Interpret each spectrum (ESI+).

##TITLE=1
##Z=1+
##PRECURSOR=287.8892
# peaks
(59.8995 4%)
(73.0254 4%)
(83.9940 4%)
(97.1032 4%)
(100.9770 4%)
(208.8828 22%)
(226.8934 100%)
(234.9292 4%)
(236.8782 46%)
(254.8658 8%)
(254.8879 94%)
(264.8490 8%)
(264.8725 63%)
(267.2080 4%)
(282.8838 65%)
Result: Likely inorganic or metal-containing ion. Elutes at 1.2 min.

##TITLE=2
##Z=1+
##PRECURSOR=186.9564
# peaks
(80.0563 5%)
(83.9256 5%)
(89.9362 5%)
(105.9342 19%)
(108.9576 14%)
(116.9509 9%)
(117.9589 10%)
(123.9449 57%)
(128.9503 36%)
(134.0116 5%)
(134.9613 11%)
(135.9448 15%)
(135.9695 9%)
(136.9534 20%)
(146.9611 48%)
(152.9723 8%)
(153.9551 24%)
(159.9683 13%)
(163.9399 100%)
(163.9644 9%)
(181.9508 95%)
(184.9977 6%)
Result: Likely inorganic or metal-containing ion. Elutes at 1.4 min.

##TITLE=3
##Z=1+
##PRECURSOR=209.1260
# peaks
(53.8945 1%)
(83.0852 3%) C6H11+
(89.0591 1%)
(90.9192 1%)
(93.0897 1%)
(100.1117 17%) C6H14N+
(103.0749 2%) C5H11O2+
(110.0594 1%) C6H8NO+
(127.0864 3%) C6H11N2O+
(128.0700 3%) C6H10NO2+
(136.9651 1%)
(139.0862 10%) C7H11N2O+
(158.9413 1%)
(185.9208 2%)
(185.9697 1%)
(185.9864 2%)
(203.9337 2%)
(209.1259 100%) precursor
Result: [M+Na]+ of C9H18N2O2; best candidate, uncertain: N-(6-formamidohexyl)acetamide, CC(=O)NCCCCCCNC=O. Another ion of the same compound would help confirm this. Elutes at 2.5 min.

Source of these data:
Instrument: LTQ Orbitrap Elite
Run type: blank
Title: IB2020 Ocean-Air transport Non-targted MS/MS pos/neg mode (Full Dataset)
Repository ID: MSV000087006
